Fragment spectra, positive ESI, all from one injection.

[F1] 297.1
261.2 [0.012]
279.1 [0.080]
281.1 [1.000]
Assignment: Likely siloxane background ion. This scan alone may not settle the call. RT 37.5 min. Collision energy 35.

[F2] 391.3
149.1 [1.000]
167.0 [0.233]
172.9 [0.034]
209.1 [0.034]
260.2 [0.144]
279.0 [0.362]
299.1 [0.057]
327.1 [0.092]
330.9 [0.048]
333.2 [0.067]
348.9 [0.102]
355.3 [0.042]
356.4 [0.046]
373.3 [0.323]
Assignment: Ion formula probably C24H39O4+. RT 44.2 min. Collision energy 35.

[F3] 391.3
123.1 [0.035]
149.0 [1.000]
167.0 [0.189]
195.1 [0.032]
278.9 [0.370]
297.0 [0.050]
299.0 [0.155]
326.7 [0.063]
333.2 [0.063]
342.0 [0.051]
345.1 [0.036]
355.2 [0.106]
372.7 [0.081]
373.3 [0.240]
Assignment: Ion formula probably C24H39O4+. RT 42.8 min. Collision energy 35.

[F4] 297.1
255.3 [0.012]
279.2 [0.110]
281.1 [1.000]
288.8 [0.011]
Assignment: Likely siloxane background ion. RT 38.4 min. Collision energy 35.

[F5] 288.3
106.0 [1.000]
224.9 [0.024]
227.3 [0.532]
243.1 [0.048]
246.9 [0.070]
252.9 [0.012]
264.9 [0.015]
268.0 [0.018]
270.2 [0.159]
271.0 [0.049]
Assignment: Ion formula probably C16H34NO3+. This scan alone may not settle the call. RT 40.4 min. Collision energy 35.

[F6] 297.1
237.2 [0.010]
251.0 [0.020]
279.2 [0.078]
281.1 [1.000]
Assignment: Likely siloxane background ion. This scan alone may not settle the call. RT 37.6 min. Collision energy 35.

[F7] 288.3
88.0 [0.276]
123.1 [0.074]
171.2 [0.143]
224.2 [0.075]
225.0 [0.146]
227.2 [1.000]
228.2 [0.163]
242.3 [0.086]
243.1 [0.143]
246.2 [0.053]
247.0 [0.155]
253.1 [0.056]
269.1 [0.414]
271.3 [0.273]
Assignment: Ion formula probably C16H34NO3+. This scan alone may not settle the call. RT 40.5 min. Collision energy 35.

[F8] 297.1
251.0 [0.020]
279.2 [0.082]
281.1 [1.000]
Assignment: Likely siloxane background ion. RT 37.4 min. Collision energy 35.

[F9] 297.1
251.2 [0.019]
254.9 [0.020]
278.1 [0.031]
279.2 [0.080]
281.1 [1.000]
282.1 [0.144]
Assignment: Likely siloxane background ion. This scan alone may not settle the call. RT 36.3 min. Collision energy 35.

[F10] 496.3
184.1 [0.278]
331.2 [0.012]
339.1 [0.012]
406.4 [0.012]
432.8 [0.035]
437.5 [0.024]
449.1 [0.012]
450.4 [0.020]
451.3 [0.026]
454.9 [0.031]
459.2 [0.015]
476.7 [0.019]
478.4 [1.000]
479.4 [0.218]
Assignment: Ion formula probably C24H51NO7P+. This scan alone may not settle the call. RT 42.2 min. Collision energy 35.

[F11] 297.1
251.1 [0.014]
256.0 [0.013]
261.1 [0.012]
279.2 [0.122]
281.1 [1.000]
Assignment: Likely siloxane background ion. This scan alone may not settle the call. RT 38.3 min. Collision energy 35.

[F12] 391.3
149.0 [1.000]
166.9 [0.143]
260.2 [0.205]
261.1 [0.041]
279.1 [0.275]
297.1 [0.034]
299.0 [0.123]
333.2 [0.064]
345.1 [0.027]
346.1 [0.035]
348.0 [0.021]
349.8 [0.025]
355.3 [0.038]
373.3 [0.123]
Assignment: Ion formula probably C24H39O4+. RT 40.0 min. Collision energy 35.

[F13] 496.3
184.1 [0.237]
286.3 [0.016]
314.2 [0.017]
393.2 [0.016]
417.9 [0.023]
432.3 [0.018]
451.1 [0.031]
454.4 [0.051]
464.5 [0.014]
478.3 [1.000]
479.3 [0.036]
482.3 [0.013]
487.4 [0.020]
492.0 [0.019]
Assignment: Ion formula probably C24H51NO7P+. This scan alone may not settle the call. RT 42.4 min. Collision energy 35.

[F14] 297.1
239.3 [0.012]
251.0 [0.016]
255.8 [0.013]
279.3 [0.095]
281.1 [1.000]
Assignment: Likely siloxane background ion. This scan alone may not settle the call. RT 38.2 min. Collision energy 35.

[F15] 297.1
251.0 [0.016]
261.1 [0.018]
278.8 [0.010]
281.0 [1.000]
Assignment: Likely siloxane background ion. This scan alone may not settle the call. RT 38.3 min. Collision energy 35.

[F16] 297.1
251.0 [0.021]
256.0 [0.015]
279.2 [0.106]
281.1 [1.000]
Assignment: Likely siloxane background ion. This scan alone may not settle the call. RT 37.6 min. Collision energy 35.

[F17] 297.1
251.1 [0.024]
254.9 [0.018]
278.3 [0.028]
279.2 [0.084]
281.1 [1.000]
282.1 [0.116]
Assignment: Likely siloxane background ion. This scan alone may not settle the call. RT 36.3 min. Collision energy 35.

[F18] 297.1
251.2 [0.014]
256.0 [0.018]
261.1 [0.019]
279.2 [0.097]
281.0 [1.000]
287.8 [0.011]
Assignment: Likely siloxane background ion. This scan alone may not settle the call. RT 38.2 min. Collision energy 35.

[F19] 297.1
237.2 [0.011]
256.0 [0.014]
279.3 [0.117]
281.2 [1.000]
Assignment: Likely siloxane background ion. This scan alone may not settle the call. RT 38.5 min. Collision energy 35.

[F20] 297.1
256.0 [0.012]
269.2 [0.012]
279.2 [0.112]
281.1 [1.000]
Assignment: Likely siloxane background ion. This scan alone may not settle the call. RT 38.5 min. Collision energy 35.

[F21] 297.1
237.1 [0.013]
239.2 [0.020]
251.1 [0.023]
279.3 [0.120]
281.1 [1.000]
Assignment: Likely siloxane background ion. This scan alone may not settle the call. RT 38.5 min. Collision energy 35.

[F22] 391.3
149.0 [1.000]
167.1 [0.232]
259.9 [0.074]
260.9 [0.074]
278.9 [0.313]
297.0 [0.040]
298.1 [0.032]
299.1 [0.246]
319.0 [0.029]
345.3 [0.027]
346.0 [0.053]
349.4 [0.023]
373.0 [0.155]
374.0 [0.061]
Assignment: Ion formula probably C24H39O4+. RT 39.7 min. Collision energy 35.

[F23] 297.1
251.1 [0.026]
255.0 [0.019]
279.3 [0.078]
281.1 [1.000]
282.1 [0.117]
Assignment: Likely siloxane background ion. This scan alone may not settle the call. RT 36.4 min. Collision energy 35.

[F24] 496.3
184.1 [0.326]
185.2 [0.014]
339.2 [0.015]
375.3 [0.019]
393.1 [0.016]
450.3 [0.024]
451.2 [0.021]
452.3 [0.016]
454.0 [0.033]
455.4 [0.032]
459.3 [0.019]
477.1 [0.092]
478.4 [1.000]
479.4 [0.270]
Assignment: Ion formula probably C24H51NO7P+. This scan alone may not settle the call. RT 42.3 min. Collision energy 35.

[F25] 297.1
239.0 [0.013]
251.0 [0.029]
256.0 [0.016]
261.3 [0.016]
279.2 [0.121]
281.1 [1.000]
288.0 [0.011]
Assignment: Likely siloxane background ion. This scan alone may not settle the call. RT 38.4 min. Collision energy 35.

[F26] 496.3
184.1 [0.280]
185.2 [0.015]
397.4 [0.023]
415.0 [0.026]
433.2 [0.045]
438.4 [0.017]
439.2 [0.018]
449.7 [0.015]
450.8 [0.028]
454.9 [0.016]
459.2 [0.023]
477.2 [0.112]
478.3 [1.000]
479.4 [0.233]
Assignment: Ion formula probably C24H51NO7P+. RT 42.4 min. Collision energy 35.

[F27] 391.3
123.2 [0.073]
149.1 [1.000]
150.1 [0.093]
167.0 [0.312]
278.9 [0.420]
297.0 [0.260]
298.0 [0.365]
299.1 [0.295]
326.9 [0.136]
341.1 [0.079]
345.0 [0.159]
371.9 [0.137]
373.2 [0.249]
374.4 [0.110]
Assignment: Ion formula probably C24H39O4+. RT 41.9 min. Collision energy 35.

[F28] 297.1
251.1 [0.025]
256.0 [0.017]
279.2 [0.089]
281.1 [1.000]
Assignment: Likely siloxane background ion. This scan alone may not settle the call. RT 37.5 min. Collision energy 35.

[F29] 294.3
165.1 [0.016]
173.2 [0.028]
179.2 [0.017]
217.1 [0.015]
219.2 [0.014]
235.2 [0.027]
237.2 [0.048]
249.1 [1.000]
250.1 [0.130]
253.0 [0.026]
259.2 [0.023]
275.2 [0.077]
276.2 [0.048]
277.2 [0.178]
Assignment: Ion formula probably C15H36NO4+. This spectrum alone may not be enough to confirm it. RT 38.6 min. Collision energy 35.

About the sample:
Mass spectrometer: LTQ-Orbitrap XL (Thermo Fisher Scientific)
Run details: a blank or control run
Dataset: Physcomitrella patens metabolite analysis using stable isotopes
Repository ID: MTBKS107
